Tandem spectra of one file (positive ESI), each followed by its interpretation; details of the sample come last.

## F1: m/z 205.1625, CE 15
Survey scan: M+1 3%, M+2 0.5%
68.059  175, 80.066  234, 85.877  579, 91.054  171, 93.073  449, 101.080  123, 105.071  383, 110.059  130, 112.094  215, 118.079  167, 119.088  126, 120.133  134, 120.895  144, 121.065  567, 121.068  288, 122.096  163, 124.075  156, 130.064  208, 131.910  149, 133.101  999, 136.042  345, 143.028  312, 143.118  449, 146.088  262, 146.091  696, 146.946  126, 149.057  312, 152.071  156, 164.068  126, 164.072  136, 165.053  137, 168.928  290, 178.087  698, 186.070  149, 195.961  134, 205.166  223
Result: Losses from the precursor: C3H9N to 146.088. Small ions: 101.080 C3H9N4+. No formula scored well. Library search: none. Eluted at 21.2 min.

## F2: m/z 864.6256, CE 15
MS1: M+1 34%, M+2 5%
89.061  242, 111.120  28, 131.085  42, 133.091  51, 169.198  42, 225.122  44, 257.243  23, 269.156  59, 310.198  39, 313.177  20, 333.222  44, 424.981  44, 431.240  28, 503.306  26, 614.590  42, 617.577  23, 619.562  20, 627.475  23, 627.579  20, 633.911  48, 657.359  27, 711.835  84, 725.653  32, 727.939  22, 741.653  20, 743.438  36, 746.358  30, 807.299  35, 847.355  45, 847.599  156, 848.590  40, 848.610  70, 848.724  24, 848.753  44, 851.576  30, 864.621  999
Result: Losses from the precursor: NH3 to 847.599. Small ions: 89.061 C4H9O2+. Commonly read as 89.061 (polyethylene glycol unit), though other structures fit. No formula scored well. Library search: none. Eluted at 21.3 min.

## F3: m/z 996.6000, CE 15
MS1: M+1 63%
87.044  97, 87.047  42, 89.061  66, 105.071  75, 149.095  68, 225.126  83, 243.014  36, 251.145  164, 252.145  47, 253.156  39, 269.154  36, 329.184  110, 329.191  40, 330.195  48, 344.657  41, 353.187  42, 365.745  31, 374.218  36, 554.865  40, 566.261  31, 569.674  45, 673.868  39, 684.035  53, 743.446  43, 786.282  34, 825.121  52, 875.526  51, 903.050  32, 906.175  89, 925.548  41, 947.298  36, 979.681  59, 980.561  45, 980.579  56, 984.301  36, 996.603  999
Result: Small ions: 89.061 C4H9O2+, 87.044 C4H7O2+. Commonly read as 89.061 (polyethylene glycol unit), though other structures fit. No formula scored well. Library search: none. Eluted at 21.3 min.

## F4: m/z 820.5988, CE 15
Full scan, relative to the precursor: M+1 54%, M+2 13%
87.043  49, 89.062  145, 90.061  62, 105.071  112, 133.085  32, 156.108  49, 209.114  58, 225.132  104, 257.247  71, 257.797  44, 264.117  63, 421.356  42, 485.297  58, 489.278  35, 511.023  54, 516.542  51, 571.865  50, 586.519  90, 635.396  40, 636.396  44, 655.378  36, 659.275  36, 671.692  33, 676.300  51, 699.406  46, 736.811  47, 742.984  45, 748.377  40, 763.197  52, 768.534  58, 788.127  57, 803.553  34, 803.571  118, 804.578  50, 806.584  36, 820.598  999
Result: Losses from the precursor: NH3 to 803.571. Small ions: 87.043 C4H7O2+. No formula scored well. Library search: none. Eluted at 21.3 min.

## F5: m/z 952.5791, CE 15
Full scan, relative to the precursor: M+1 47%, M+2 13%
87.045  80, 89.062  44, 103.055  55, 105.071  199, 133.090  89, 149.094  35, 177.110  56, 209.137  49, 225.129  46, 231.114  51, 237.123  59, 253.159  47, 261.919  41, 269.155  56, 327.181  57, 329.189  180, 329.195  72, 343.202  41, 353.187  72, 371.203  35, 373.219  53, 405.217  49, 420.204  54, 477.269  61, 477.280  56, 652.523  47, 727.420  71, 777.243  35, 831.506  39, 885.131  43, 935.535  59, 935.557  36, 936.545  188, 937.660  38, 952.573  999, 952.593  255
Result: Losses from the precursor: NH3 to 935.557. Small ions: 87.045 C4H7O2+. No formula scored well. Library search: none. Eluted at 21.3 min.

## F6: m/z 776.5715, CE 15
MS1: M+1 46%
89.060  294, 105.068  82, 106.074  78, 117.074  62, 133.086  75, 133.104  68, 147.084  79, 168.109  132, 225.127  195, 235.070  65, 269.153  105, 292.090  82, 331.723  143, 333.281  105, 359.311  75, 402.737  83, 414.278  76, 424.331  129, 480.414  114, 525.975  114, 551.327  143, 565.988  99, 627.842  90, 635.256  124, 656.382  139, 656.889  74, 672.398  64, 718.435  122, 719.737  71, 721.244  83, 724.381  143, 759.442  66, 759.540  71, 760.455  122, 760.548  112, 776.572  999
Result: Best ion formula, uncertain: C38H82NO14+. This spectrum alone may not be enough to confirm it. Eluted at 21.3 min.

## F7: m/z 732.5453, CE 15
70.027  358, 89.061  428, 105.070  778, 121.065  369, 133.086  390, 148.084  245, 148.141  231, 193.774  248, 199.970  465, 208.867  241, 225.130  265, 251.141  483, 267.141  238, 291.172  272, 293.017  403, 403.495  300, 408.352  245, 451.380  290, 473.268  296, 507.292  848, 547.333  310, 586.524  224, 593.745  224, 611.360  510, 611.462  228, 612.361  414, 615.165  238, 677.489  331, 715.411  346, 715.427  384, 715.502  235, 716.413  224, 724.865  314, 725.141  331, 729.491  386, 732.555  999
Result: Small ions: 89.061 C4H9O2+, 70.027 C3H4NO+. Commonly read as 89.061 (polyethylene glycol unit), though other structures fit. No formula scored well. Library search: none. The spectrum may be mixed. Eluted at 21.3 min.

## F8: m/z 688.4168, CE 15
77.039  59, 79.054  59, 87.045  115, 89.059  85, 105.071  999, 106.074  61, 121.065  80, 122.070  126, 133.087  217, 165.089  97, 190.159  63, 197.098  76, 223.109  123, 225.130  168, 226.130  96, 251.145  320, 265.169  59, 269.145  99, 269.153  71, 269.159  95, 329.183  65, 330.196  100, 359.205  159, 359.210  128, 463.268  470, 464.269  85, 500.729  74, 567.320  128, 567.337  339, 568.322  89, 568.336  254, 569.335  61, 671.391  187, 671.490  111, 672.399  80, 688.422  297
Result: Small ions: 89.059 C4H9O2+, 87.045 C4H7O2+. Ranked ion formulas (unconfirmed): C42H58NO7+, score 0.17; C37H58N3O9+, score 0.11. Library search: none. The spectrum may be mixed. Eluted at 21.4 min.

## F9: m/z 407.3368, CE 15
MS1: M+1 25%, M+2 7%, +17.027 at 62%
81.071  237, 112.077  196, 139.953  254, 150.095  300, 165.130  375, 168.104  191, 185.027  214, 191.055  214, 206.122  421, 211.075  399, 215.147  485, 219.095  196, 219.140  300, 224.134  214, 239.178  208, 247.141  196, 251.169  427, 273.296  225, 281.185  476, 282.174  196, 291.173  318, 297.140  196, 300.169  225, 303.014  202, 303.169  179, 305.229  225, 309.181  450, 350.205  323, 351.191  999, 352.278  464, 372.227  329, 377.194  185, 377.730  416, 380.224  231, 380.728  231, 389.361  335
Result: Small ions: 112.077 C6H10NO+, 81.071 C6H9+. No formula scored well. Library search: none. Eluted at 21.4 min.

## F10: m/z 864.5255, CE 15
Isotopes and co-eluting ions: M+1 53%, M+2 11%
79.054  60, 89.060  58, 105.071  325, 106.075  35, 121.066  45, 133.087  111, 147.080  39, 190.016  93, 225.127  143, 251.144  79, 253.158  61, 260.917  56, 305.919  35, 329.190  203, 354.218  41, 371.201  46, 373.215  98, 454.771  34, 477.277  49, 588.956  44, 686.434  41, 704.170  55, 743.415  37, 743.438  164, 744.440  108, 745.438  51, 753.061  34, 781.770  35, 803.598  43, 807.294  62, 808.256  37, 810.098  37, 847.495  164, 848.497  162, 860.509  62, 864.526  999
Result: Losses from the precursor: NH3 to 847.495. Small ions: 89.060 C4H9O2+. Commonly read as 89.060 (polyethylene glycol unit), though other structures fit. No formula scored well. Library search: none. Eluted at 21.4 min.

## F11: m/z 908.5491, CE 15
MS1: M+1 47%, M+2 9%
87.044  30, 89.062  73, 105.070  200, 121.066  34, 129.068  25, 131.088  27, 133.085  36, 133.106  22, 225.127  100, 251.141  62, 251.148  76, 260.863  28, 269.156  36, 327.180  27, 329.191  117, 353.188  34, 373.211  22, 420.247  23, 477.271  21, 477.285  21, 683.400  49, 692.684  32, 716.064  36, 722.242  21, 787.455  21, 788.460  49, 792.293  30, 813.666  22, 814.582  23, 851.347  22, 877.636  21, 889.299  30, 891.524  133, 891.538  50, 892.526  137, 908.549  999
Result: Losses from the precursor: NH3 to 891.524. Small ions: 87.044 C4H7O2+. No formula scored well. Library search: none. Eluted at 21.4 min.

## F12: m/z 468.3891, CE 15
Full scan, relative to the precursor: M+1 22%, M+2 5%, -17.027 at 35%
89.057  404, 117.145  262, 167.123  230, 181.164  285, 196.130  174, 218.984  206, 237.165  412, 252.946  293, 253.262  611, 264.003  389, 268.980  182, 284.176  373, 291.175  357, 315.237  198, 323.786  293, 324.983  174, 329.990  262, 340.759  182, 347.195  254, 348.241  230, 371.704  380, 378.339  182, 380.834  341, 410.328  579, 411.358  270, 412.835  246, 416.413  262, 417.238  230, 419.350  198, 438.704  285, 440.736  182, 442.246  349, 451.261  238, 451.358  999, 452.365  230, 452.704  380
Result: Losses from the precursor: NH3 to 451.358. No formula scored well. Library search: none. Eluted at 21.4 min.

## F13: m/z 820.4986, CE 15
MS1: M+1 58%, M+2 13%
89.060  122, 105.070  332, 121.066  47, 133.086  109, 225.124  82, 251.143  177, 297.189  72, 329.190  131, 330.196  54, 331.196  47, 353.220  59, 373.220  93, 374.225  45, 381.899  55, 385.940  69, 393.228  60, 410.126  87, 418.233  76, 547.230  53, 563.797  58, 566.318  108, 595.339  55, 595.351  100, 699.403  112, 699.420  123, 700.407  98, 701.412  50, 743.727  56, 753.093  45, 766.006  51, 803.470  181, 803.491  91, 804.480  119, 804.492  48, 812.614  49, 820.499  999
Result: Losses from the precursor: NH3 to 803.470. Small ions: 89.060 C4H9O2+. Commonly read as 89.060 (polyethylene glycol unit), though other structures fit. No formula scored well. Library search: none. Eluted at 21.5 min.

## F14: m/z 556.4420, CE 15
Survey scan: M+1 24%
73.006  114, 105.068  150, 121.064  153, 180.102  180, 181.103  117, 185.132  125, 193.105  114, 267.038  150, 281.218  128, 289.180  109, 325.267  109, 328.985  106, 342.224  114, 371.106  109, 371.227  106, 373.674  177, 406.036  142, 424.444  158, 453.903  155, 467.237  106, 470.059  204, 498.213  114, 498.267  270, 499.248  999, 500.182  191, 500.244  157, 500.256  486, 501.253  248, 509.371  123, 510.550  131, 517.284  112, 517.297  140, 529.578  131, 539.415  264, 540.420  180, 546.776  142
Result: Best ion formula, uncertain: C28H62NO9+. This spectrum alone may not be enough to confirm it. Much of the strong signal is not assigned to this ion. Eluted at 21.5 min.

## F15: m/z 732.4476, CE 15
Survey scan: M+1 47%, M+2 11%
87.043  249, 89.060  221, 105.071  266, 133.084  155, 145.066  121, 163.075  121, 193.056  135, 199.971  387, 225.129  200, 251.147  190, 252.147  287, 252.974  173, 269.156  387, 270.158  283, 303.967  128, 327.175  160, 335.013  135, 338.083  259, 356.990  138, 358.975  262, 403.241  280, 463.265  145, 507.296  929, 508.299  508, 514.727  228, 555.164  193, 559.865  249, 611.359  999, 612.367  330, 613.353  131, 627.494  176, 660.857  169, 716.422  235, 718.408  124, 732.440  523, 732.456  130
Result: Small ions: 89.060 C4H9O2+, 87.043 C4H7O2+. Commonly read as 89.060 (polyethylene glycol unit), though other structures fit. Ranked ion formulas (unconfirmed): C37H67NO11P+, score 0.17. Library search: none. Eluted at 21.5 min.

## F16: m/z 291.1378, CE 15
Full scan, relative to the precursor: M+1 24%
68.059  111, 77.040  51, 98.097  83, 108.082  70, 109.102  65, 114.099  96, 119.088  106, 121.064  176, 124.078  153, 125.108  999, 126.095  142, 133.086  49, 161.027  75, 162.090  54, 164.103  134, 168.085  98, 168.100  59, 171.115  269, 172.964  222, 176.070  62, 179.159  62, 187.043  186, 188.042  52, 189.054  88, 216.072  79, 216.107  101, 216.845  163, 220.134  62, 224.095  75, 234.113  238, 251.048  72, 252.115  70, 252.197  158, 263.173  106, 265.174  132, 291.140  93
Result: Losses from the precursor: C2H5NO2 to 216.107. Small ions: 125.108 C7H13N2+, 109.102 C8H13+, 98.097 C6H12N+. No formula scored well. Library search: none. Eluted at 21.6 min.

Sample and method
Instrument: Waters SYNAPT G2-S
